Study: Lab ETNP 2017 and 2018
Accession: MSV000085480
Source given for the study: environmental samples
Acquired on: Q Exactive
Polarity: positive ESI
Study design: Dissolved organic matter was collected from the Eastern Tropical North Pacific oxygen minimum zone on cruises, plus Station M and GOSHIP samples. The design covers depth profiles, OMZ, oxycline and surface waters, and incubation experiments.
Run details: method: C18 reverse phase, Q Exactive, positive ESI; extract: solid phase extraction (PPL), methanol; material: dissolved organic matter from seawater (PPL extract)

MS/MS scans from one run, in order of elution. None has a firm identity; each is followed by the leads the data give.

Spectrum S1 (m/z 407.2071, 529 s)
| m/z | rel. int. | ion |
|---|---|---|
| 119.086 | 56 | C9H11+ |
| 173.096 | 56 | C12H13O+ |
| 183.117 | 50 | C14H15+ |
| 209.134 | 53 |  |
| 227.108 | 61 |  |
| 227.143 | 52 | C16H19O+ loss of C6H12O6 |
| 241.122 | 61 | C16H17O2+ loss of C6H14O5 |
| 255.137 | 85 | C17H19O2+ loss of C5H12O5 |
| 269.119 | 57 |  |
| 269.153 | 88 | C18H21O2+ loss of C4H10O5 |
| 287.164 | 51 | C18H23O3+ loss of C4H8O4 |
| 297.148 | 91 | C19H21O3+ loss of C3H10O4 |
| 315.159 | 81 | C19H23O4+ loss of C3H8O3 |
| 329.175 | 99 | C20H25O4+ loss of C2H6O3 |
| 347.187 | 50 | C20H27O5+ loss of C2H4O2 |
| 357.170 | 83 | C21H25O5+ loss of CH6O2 |
| 375.183 | 79 |  |
| 407.208 | 100 | C22H31O7+ (precursor) |
Call: Likely formula C22H30O7 ([M+H]+, ion C22H31O7+). Estimated probability 0.84.

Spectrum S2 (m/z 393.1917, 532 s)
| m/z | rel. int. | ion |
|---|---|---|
| 119.086 | 19 | C9H11+ |
| 121.101 | 19 | C9H13+ |
| 199.112 | 19 | C14H15O+ loss of C7H14O6 |
| 213.128 | 19 | C15H17O+ loss of C6H12O6 |
| 241.122 | 29 | C16H17O2+ loss of C5H12O5 |
| 255.138 | 31 | C17H19O2+ loss of C4H10O5 |
| 266.248 | 78 |  |
| 269.119 | 20 |  |
| 269.153 | 21 | C18H21O2+ loss of C3H8O5 |
| 273.149 | 24 | C17H21O3+ loss of C4H8O4 |
| 283.133 | 20 | C18H19O3+ loss of C3H10O4 |
| 301.144 | 31 | C18H21O4+ loss of C3H8O3 |
| 315.159 | 35 | C19H23O4+ loss of C2H6O3 |
| 333.170 | 22 | C19H25O5+ loss of C2H4O2 |
| 343.155 | 27 | C20H23O5+ loss of CH6O2 |
| 361.165 | 22 | C20H25O6+ loss of CH4O |
| 375.301 | 100 |  |
| 393.193 | 46 | C21H29O7+ (precursor) |
Call: Likely formula C21H28O7 ([M+H]+, ion C21H29O7+). Estimated probability 0.80.

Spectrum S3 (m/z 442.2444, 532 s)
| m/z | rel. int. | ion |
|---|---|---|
| 255.139 | 47 |  |
| 269.153 | 47 |  |
| 287.128 | 43 |  |
| 287.164 | 47 |  |
| 297.148 | 45 | C19H21O3+ loss of C3H15NO5 |
| 301.143 | 52 |  |
| 315.159 | 94 | C19H23O4+ loss of C3H13NO4 |
| 329.175 | 65 | C20H25O4+ loss of C2H11NO4 |
| 333.133 | 41 |  |
| 333.170 | 58 | C19H25O5+ loss of C3H11NO3 |
| 343.154 | 73 | C20H23O5+ loss of C2H13NO3 |
| 347.148 | 43 | C19H23O6+ loss of C3H13NO2 |
| 347.186 | 70 | C20H27O5+ loss of C2H9NO3 |
| 361.165 | 56 | C20H25O6+ loss of C2H11NO2 |
| 375.181 | 93 | C21H27O6+ loss of CH9NO2 |
| 393.145 | 61 |  |
| 393.198 | 100 |  |
| 407.211 | 72 |  |
Call: Likely formula C22H32O8 ([M+NH4]+, ion C22H36NO8+). Estimated probability 0.94.

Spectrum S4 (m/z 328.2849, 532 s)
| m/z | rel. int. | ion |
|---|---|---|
| 81.070 | 3 |  |
| 121.101 | 2 |  |
| 128.143 | 100 | C8H18N+ |
| 135.117 | 2 |  |
| 140.107 | 7 | C8H14NO+ loss of C11H24O2 |
| 158.118 | 24 | C8H16NO2+ loss of C11H22O |
| 168.138 | 36 | C10H18NO+ loss of C9H20O2 |
| 173.096 | 2 |  |
| 176.128 | 8 | C8H18NO3+ loss of C11H20 |
| 191.107 | 3 |  |
| 200.165 | 88 | C11H22NO2+ loss of C8H16O |
| 219.102 | 2 |  |
| 251.127 | 4 |  |
| 279.123 | 3 |  |
| 296.201 | 3 |  |
| 310.237 | 3 |  |
| 311.148 | 2 |  |
| 328.286 | 8 | C19H38NO3+ (precursor) |
Call: Likely formula C19H37NO3 ([M+H]+, ion C19H38NO3+). Estimated probability 0.84.

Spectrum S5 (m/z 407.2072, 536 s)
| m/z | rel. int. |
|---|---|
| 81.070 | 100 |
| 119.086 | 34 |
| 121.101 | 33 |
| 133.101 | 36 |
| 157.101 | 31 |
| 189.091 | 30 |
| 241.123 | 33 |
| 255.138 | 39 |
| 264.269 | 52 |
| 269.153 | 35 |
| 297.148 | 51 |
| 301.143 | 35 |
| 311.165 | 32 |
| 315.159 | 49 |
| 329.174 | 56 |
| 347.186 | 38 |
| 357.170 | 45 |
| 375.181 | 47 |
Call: Neutral losses: CH4O to 375.181, C2H4O2 to 347.186. By mass alone: 157.101 C12H13+, 133.101 C10H13+, 121.101 C9H13+, 119.086 C9H11+, 81.070 C6H9+.

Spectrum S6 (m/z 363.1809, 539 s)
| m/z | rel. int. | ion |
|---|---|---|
| 109.101 | 44 | C8H13+ |
| 186.149 | 100 |  |
| 187.152 | 95 |  |
| 211.111 | 35 | C15H15O+ loss of C5H12O5 |
| 225.128 | 43 | C16H17O+ loss of C4H10O5 |
| 229.123 | 36 | C15H17O2+ loss of C5H10O4 |
| 243.138 | 60 | C16H19O2+ loss of C4H8O4 |
| 257.154 | 43 | C17H21O2+ loss of C3H6O4 |
| 271.133 | 54 | C17H19O3+ loss of C3H8O3 |
| 271.169 | 35 | C18H23O2+ loss of C2H4O4 |
| 285.149 | 51 | C18H21O3+ loss of C2H6O3 |
| 303.159 | 45 | C18H23O4+ loss of C2H4O2 |
| 313.143 | 37 | C19H21O4+ loss of CH6O2 |
| 331.154 | 54 | C19H23O5+ loss of CH4O |
| 331.191 | 35 |  |
| 345.170 | 52 | C20H25O5+ loss of H2O |
| 345.207 | 44 |  |
| 363.180 | 96 | C20H27O6+ (precursor) |
Call: Likely formula C20H26O6 ([M+H]+, ion C20H27O6+). Estimated probability 0.80.

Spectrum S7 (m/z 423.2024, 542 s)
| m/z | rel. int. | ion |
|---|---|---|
| 109.065 | 37 | C7H9O+ |
| 173.096 | 54 | C12H13O+ |
| 183.118 | 36 | C14H15+ |
| 197.132 | 42 | C15H17+ |
| 211.112 | 40 | C15H15O+ |
| 243.139 | 50 |  |
| 253.124 | 50 |  |
| 267.139 | 41 |  |
| 271.134 | 57 | C17H19O3+ loss of C5H12O5 |
| 285.150 | 51 | C18H21O3+ loss of C4H10O5 |
| 295.133 | 39 | C19H19O3+ loss of C3H12O5 |
| 299.129 | 37 |  |
| 299.165 | 38 | C19H23O3+ loss of C3H8O5 |
| 313.144 | 41 | C19H21O4+ loss of C3H10O4 |
| 331.156 | 51 |  |
| 345.171 | 39 | C20H25O5+ loss of C2H6O3 |
| 391.176 | 56 | C21H27O7+ loss of CH4O |
| 423.203 | 100 | C22H31O8+ (precursor) |
Call: Likely formula C22H30O8 ([M+H]+, ion C22H31O8+). Estimated probability 0.87.

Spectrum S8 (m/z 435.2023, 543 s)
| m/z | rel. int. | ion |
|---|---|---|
| 95.086 | 12 | C7H11+ |
| 107.086 | 14 | C8H11+ |
| 119.086 | 12 | C9H11+ |
| 135.081 | 13 | C9H11O+ |
| 175.112 | 12 | C12H15O+ |
| 211.112 | 13 | C15H15O+ |
| 237.128 | 14 | C17H17O+ loss of C6H14O7 |
| 251.143 | 12 | C18H19O+ loss of C5H12O7 |
| 255.137 | 14 | C17H19O2+ loss of C6H12O6 |
| 283.133 | 14 | C18H19O3+ loss of C5H12O5 |
| 297.149 | 14 | C19H21O3+ loss of C4H10O5 |
| 297.185 | 14 | C20H25O2+ loss of C3H6O6 |
| 311.164 | 12 | C20H23O3+ loss of C3H8O5 |
| 343.155 | 14 | C20H23O5+ loss of C3H8O3 |
| 385.205 | 14 |  |
| 403.172 | 13 |  |
| 417.230 | 12 |  |
| 435.200 | 100 | C23H31O8+ (precursor) |
Call: Likely formula C23H30O8 ([M+H]+, ion C23H31O8+). This scan alone may not settle the call. Estimated probability 0.76.

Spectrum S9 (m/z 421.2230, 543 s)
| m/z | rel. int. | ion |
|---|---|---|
| 119.086 | 67 | C9H11+ |
| 145.102 | 69 | C11H13+ |
| 157.102 | 65 | C12H13+ |
| 185.134 | 65 |  |
| 223.112 | 70 | C16H15O+ loss of C7H18O6 |
| 241.123 | 74 | C16H17O2+ loss of C7H16O5 |
| 269.152 | 76 |  |
| 283.134 | 76 |  |
| 283.170 | 67 | C19H23O2+ loss of C4H10O5 |
| 297.149 | 71 |  |
| 301.145 | 64 | C18H21O4+ loss of C5H12O3 |
| 329.139 | 71 |  |
| 329.177 | 70 |  |
| 343.192 | 100 | C21H27O4+ loss of C2H6O3 |
| 389.161 | 89 |  |
| 389.199 | 64 |  |
| 403.214 | 94 |  |
| 421.229 | 95 |  |
Call: Ion formula probably C23H33O7+. Estimated probability 0.57.

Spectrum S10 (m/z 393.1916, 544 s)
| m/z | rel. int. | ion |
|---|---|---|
| 133.102 | 27 | C10H13+ |
| 213.128 | 31 | C15H17O+ loss of C6H12O6 |
| 241.122 | 43 | C16H17O2+ loss of C5H12O5 |
| 255.138 | 31 | C17H19O2+ loss of C4H10O5 |
| 269.119 | 28 |  |
| 269.153 | 30 | C18H21O2+ loss of C3H8O5 |
| 273.149 | 41 | C17H21O3+ loss of C4H8O4 |
| 283.133 | 39 | C18H19O3+ loss of C3H10O4 |
| 287.164 | 41 | C18H23O3+ loss of C3H6O4 |
| 297.148 | 37 | C19H21O3+ loss of C2H8O4 |
| 301.143 | 45 | C18H21O4+ loss of C3H8O3 |
| 315.159 | 46 | C19H23O4+ loss of C2H6O3 |
| 333.170 | 33 | C19H25O5+ loss of C2H4O2 |
| 343.157 | 27 |  |
| 343.187 | 27 |  |
| 347.185 | 39 | C20H27O5+ loss of CH2O2 |
| 361.164 | 35 | C20H25O6+ loss of CH4O |
| 393.189 | 100 | C21H29O7+ (precursor) |
Call: Likely formula C21H28O7 ([M+H]+, ion C21H29O7+). Estimated probability 0.86.

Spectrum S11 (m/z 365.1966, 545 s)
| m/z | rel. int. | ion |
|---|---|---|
| 121.101 | 59 | C9H13+ |
| 171.117 | 66 | C13H15+ loss of C7H14O6 |
| 185.097 | 58 | C13H13O+ loss of C7H16O5 |
| 185.133 | 60 | C14H17+ loss of C6H12O6 |
| 213.127 | 60 | C15H17O+ loss of C5H12O5 |
| 227.143 | 80 | C16H19O+ loss of C4H10O5 |
| 245.117 | 62 | C15H17O3+ loss of C5H12O3 |
| 245.154 | 62 | C16H21O2+ loss of C4H8O4 |
| 255.138 | 72 | C17H19O2+ loss of C3H10O4 |
| 269.155 | 57 | C18H21O2+ loss of C2H8O4 |
| 273.113 | 56 |  |
| 273.148 | 72 | C17H21O3+ loss of C3H8O3 |
| 287.164 | 100 | C18H23O3+ loss of C2H6O3 |
| 305.175 | 60 | C18H25O4+ loss of C2H4O2 |
| 315.159 | 57 | C19H23O4+ loss of CH6O2 |
| 333.170 | 96 | C19H25O5+ loss of CH4O |
| 347.186 | 79 | C20H27O5+ loss of H2O |
| 365.197 | 70 | C20H29O6+ (precursor) |
Call: Likely formula C20H28O6 ([M+H]+, ion C20H29O6+). Estimated probability 0.83.
Candidates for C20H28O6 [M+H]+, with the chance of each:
- Penioxalicin, C=C1CC2OC(=O)C(C)C2C(C)(CC(=O)O)C1CCC(C)=C(C)C(=O)O, p=0.07
- COC(=O)C1(C)CCCC2(C)C(CCC3=CC(=O)OC3)OC(=O)CCC12, p=0.06
- none of these, p=0.87

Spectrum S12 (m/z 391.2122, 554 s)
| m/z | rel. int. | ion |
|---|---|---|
| 107.086 | 28 | C8H11+ |
| 119.086 | 29 | C9H11+ |
| 149.024 | 100 | C8H5O3+ |
| 225.127 | 30 | C16H17O+ loss of C6H14O5 |
| 229.122 | 28 | C15H17O2+ loss of C7H14O4 |
| 239.143 | 30 | C17H19O+ loss of C5H12O5 |
| 253.160 | 28 | C18H21O+ loss of C4H10O5 |
| 271.135 | 27 |  |
| 281.121 | 26 |  |
| 281.153 | 30 | C19H21O2+ loss of C3H10O4 |
| 299.128 | 26 |  |
| 299.164 | 33 | C19H23O3+ loss of C3H8O3 |
| 313.180 | 40 | C20H25O3+ loss of C2H6O3 |
| 331.191 | 27 | C20H27O4+ loss of C2H4O2 |
| 341.175 | 33 | C21H25O4+ loss of CH6O2 |
| 359.187 | 46 | C21H27O5+ loss of CH4O |
| 373.205 | 28 |  |
| 391.212 | 49 | C22H31O6+ (precursor) |
Call: Likely formula C22H30O6 ([M+H]+, ion C22H31O6+). Estimated probability 0.76.

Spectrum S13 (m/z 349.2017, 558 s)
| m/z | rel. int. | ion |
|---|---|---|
| 159.117 | 54 | C12H15+ loss of C8H14O5 |
| 173.097 | 49 | C12H13O+ loss of C8H16O4 |
| 211.113 | 55 |  |
| 215.107 | 63 | C14H15O2+ loss of C6H14O3 |
| 229.122 | 67 | C15H17O2+ loss of C5H12O3 |
| 257.124 | 56 |  |
| 257.154 | 80 | C17H21O2+ loss of C3H8O3 |
| 271.136 | 63 |  |
| 271.168 | 77 |  |
| 285.185 | 51 | C19H25O2+ loss of CH2O2 + H2O |
| 289.144 | 62 | C17H21O4+ loss of C3H8O |
| 289.180 | 49 | C18H25O3+ loss of C2H4O2 |
| 299.164 | 50 | C19H23O3+ loss of CH6O2 |
| 303.195 | 67 | C19H27O3+ loss of CH2O2 |
| 317.140 | 76 |  |
| 317.179 | 66 |  |
| 331.190 | 85 | C20H27O4+ loss of H2O |
| 349.201 | 100 | C20H29O5+ (precursor) |
Call: Likely formula C20H28O5 ([M+H]+, ion C20H29O5+). Estimated probability 0.81.

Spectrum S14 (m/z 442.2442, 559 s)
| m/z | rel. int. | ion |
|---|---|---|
| 133.101 | 35 | C10H13+ |
| 241.123 | 44 | C16H17O2+ |
| 255.139 | 42 |  |
| 273.148 | 44 |  |
| 283.132 | 39 |  |
| 287.164 | 53 |  |
| 297.148 | 51 | C19H21O3+ loss of C3H15NO5 |
| 301.143 | 42 |  |
| 315.159 | 89 | C19H23O4+ loss of C3H13NO4 |
| 329.174 | 43 | C20H25O4+ loss of C2H11NO4 |
| 333.170 | 65 | C19H25O5+ loss of C3H11NO3 |
| 343.155 | 47 | C20H23O5+ loss of C2H13NO3 |
| 347.185 | 74 | C20H27O5+ loss of C2H9NO3 |
| 361.165 | 49 | C20H25O6+ loss of C2H11NO2 |
| 375.181 | 87 | C21H27O6+ loss of CH9NO2 |
| 393.152 | 33 |  |
| 393.194 | 100 |  |
| 407.210 | 60 |  |
Call: Likely formula C22H32O8 ([M+NH4]+, ion C22H36NO8+). Estimated probability 0.95.

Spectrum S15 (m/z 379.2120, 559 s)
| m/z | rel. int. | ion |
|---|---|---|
| 93.070 | 25 | C7H9+ |
| 125.060 | 22 | C7H9O2+ |
| 135.117 | 30 | C10H15+ |
| 147.117 | 29 | C11H15+ |
| 153.091 | 26 | C9H13O2+ |
| 161.133 | 20 | C12H17+ |
| 171.117 | 23 | C13H15+ |
| 199.112 | 23 | C14H15O+ loss of C7H16O5 |
| 217.122 | 27 | C14H17O2+ loss of C7H14O4 |
| 227.107 | 20 |  |
| 273.185 | 39 | C18H25O2+ loss of C3H6O4 |
| 283.169 | 27 | C19H23O2+ loss of C2H8O4 |
| 291.195 | 32 | C18H27O3+ loss of C3H4O3 |
| 301.180 | 58 | C19H25O3+ loss of C2H6O3 |
| 319.191 | 30 | C19H27O4+ loss of C2H4O2 |
| 329.174 | 26 | C20H25O4+ loss of CH6O2 |
| 347.186 | 100 | C20H27O5+ loss of CH4O |
| 379.213 | 20 | C21H31O6+ (precursor) |
Call: Likely formula C21H30O6 ([M+H]+, ion C21H31O6+). Estimated probability 0.80.

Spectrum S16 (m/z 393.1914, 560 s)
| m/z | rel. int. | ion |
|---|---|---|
| 159.117 | 35 | C12H15+ |
| 171.117 | 35 | C13H15+ |
| 199.112 | 35 | C14H15O+ loss of C7H14O6 |
| 213.127 | 49 | C15H17O+ loss of C6H12O6 |
| 227.107 | 40 | C15H15O2+ loss of C6H14O5 |
| 241.123 | 46 | C16H17O2+ loss of C5H12O5 |
| 255.138 | 58 | C17H19O2+ loss of C4H10O5 |
| 269.153 | 40 | C18H21O2+ loss of C3H8O5 |
| 273.149 | 38 | C17H21O3+ loss of C4H8O4 |
| 283.133 | 45 | C18H19O3+ loss of C3H10O4 |
| 301.143 | 54 | C18H21O4+ loss of C3H8O3 |
| 301.180 | 39 | C19H25O3+ loss of C2H4O4 |
| 315.158 | 46 | C19H23O4+ loss of C2H6O3 |
| 315.195 | 35 | C20H27O3+ loss of CH2O4 |
| 333.170 | 41 | C19H25O5+ loss of C2H4O2 |
| 343.156 | 36 |  |
| 361.161 | 46 |  |
| 393.189 | 100 | C21H29O7+ (precursor) |
Call: Likely formula C21H28O7 ([M+H]+, ion C21H29O7+). Estimated probability 0.85.

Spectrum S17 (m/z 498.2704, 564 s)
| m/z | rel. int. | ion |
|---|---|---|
| 81.070 | 43 | C6H9+ |
| 95.086 | 51 | C7H11+ |
| 109.101 | 44 | C8H13+ |
| 111.080 | 30 | C7H11O+ |
| 123.080 | 54 | C8H11O+ |
| 139.075 | 34 | C8H11O2+ |
| 172.133 | 70 | C9H18NO2+ |
| 277.217 | 44 | C18H29O2+ |
| 294.243 | 31 | C18H32NO2+ |
| 309.243 | 58 | C19H33O3+ loss of C6H7NO6 |
| 310.273 | 46 | C19H36NO2+ loss of C6H4O7 |
| 312.252 | 100 | C18H34NO3+ loss of C7H6O6 |
| 326.270 | 30 | C19H36NO3+ loss of C6H4O6 |
| 356.242 | 58 | C19H34NO5+ loss of C6H6O4 |
| 371.185 | 38 | C22H27O5+ loss of C3H13NO4 |
| 431.206 | 43 | C24H31O7+ loss of CH9NO2 |
| 449.226 | 38 |  |
| 480.368 | 52 |  |
Call: Ion formula probably C25H40NO9+. Estimated probability 0.54.

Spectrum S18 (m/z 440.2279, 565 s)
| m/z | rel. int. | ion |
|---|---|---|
| 211.113 | 24 |  |
| 243.139 | 31 | C16H19O2+ loss of C6H15NO6 |
| 253.123 | 31 |  |
| 271.133 | 38 |  |
| 285.148 | 31 |  |
| 299.127 | 31 |  |
| 303.159 | 23 | C18H23O4+ loss of C4H11NO4 |
| 313.143 | 48 | C19H21O4+ loss of C3H13NO4 |
| 327.158 | 24 | C20H23O4+ loss of C2H11NO4 |
| 331.153 | 38 | C19H23O5+ loss of C3H11NO3 |
| 345.169 | 39 | C20H25O5+ loss of C2H9NO3 |
| 349.165 | 24 | C19H25O6+ loss of C3H9NO2 |
| 359.148 | 24 | C20H23O6+ loss of C2H11NO2 |
| 363.180 | 28 | C20H27O6+ loss of C2H7NO2 |
| 373.161 | 37 |  |
| 373.205 | 30 |  |
| 391.173 | 100 |  |
| 423.197 | 36 |  |
Call: Likely formula C22H30O8 ([M+NH4]+, ion C22H34NO8+). Estimated probability 0.96.

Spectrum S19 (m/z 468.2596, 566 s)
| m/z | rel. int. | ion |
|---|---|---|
| 135.080 | 48 | C9H11O+ |
| 157.102 | 40 | C12H13+ |
| 267.138 | 45 |  |
| 273.149 | 60 | C17H21O3+ loss of C7H17NO5 |
| 281.154 | 53 |  |
| 285.148 | 40 |  |
| 299.163 | 60 |  |
| 313.143 | 49 |  |
| 313.180 | 49 |  |
| 327.159 | 40 |  |
| 341.175 | 81 | C21H25O4+ loss of C3H13NO4 |
| 355.187 | 62 |  |
| 359.185 | 82 | C21H27O5+ loss of C3H11NO3 |
| 373.202 | 99 | C22H29O5+ loss of C2H9NO3 |
| 383.181 | 43 |  |
| 401.196 | 94 | C23H29O6+ loss of CH9NO2 |
| 419.212 | 100 |  |
| 433.225 | 69 |  |
Call: Likely formula C24H34O8 ([M+NH4]+, ion C24H38NO8+). Estimated probability 0.95.

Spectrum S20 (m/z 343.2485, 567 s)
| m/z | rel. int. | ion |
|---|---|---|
| 81.070 | 38 | C6H9+ |
| 93.070 | 37 | C7H9+ |
| 95.086 | 44 | C7H11+ |
| 105.070 | 26 | C8H9+ |
| 107.085 | 45 | C8H11+ |
| 109.101 | 35 | C8H13+ |
| 119.085 | 28 | C9H11+ |
| 121.101 | 46 | C9H13+ |
| 131.086 | 24 | C10H11+ |
| 139.112 | 24 | C9H15O+ |
| 145.101 | 25 | C11H13+ loss of C8H22O5 |
| 147.117 | 24 | C11H15+ loss of C8H20O5 |
| 149.096 | 28 | C10H13O+ loss of C9H22O4 |
| 159.117 | 28 | C12H15+ loss of C7H20O5 |
| 185.132 | 25 | C14H17+ loss of C5H18O5 |
| 275.200 | 100 | C18H27O2+ loss of CH8O3 |
| 283.171 | 27 |  |
| 293.209 | 33 |  |
Call: Likely formula C19H34O5 ([M+H]+, ion C19H35O5+). Estimated probability 0.79.

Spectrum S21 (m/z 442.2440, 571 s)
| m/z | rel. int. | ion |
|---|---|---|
| 119.086 | 37 | C9H11+ |
| 199.112 | 33 | C14H15O+ |
| 255.138 | 49 |  |
| 259.133 | 32 |  |
| 269.154 | 35 |  |
| 273.149 | 39 |  |
| 283.133 | 43 |  |
| 287.164 | 43 |  |
| 297.148 | 49 | C19H21O3+ loss of C3H15NO5 |
| 301.143 | 60 |  |
| 315.159 | 77 | C19H23O4+ loss of C3H13NO4 |
| 333.169 | 57 | C19H25O5+ loss of C3H11NO3 |
| 343.154 | 54 | C20H23O5+ loss of C2H13NO3 |
| 347.185 | 60 | C20H27O5+ loss of C2H9NO3 |
| 361.164 | 60 | C20H25O6+ loss of C2H11NO2 |
| 375.180 | 70 | C21H27O6+ loss of CH9NO2 |
| 393.193 | 100 |  |
| 407.208 | 41 | C22H31O7+ loss of H2O + NH3 |
Call: Likely formula C22H32O8 ([M+NH4]+, ion C22H36NO8+). Estimated probability 0.94.

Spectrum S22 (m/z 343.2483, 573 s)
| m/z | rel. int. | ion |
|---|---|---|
| 81.070 | 28 | C6H9+ |
| 93.070 | 27 | C7H9+ |
| 95.086 | 30 | C7H11+ |
| 107.086 | 30 | C8H11+ |
| 109.101 | 24 | C8H13+ |
| 111.080 | 20 | C7H11O+ |
| 119.086 | 22 | C9H11+ |
| 121.101 | 35 | C9H13+ |
| 125.096 | 19 | C8H13O+ |
| 131.086 | 18 | C10H11+ |
| 139.112 | 23 | C9H15O+ |
| 145.101 | 20 | C11H13+ loss of C8H22O5 |
| 147.117 | 19 | C11H15+ loss of C8H20O5 |
| 159.117 | 18 | C12H15+ loss of C7H20O5 |
| 185.132 | 22 | C14H17+ loss of C5H18O5 |
| 257.190 | 20 | C18H25O+ loss of CH10O4 |
| 275.200 | 100 | C18H27O2+ loss of CH8O3 |
| 293.211 | 39 | C18H29O3+ loss of CH6O2 |
Call: Likely formula C19H34O5 ([M+H]+, ion C19H35O5+). Estimated probability 0.83.

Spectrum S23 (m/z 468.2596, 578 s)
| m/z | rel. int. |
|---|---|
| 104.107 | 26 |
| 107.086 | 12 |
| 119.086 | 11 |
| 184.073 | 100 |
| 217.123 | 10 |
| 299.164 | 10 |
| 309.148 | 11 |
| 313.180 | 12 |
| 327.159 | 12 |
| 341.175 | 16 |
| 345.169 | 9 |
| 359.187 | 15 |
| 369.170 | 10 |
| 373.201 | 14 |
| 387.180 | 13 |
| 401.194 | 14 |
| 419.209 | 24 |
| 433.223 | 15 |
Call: Neutral losses: H2O + NH3 to 433.223. By mass alone: 119.086 C9H11+, 107.086 C8H11+, 104.107 C5H14NO+. Often a marker: 104.107 (choline); isomers are possible.

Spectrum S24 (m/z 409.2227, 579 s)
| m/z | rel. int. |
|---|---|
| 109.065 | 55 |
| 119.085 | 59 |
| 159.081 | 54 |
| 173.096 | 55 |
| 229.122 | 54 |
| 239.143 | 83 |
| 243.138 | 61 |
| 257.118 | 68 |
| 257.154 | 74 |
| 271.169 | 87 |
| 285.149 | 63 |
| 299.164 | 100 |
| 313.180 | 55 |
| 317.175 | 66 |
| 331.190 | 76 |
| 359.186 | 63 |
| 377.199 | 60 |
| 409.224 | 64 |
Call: Reads as calcium adduct ion (CaC16H37N2O7+). Estimated probability 0.57.

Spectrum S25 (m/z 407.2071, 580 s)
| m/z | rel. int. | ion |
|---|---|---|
| 109.065 | 30 | C7H9O+ |
| 119.086 | 31 | C9H11+ |
| 121.101 | 30 | C9H13+ |
| 133.101 | 31 | C10H13+ |
| 157.101 | 35 | C12H13+ |
| 171.116 | 38 | C13H15+ |
| 255.138 | 47 | C17H19O2+ loss of C5H12O5 |
| 269.153 | 43 | C18H21O2+ loss of C4H10O5 |
| 273.148 | 34 | C17H21O3+ loss of C5H10O4 |
| 283.133 | 32 |  |
| 297.148 | 44 | C19H21O3+ loss of C3H10O4 |
| 311.164 | 30 | C20H23O3+ loss of C2H8O4 |
| 315.159 | 53 | C19H23O4+ loss of C3H8O3 |
| 329.174 | 49 | C20H25O4+ loss of C2H6O3 |
| 347.186 | 31 | C20H27O5+ loss of C2H4O2 |
| 357.169 | 32 | C21H25O5+ loss of CH6O2 |
| 375.179 | 44 | C21H27O6+ loss of CH4O |
| 407.206 | 100 | C22H31O7+ (precursor) |
Call: Likely formula C22H30O7 ([M+H]+, ion C22H31O7+). Estimated probability 0.83.
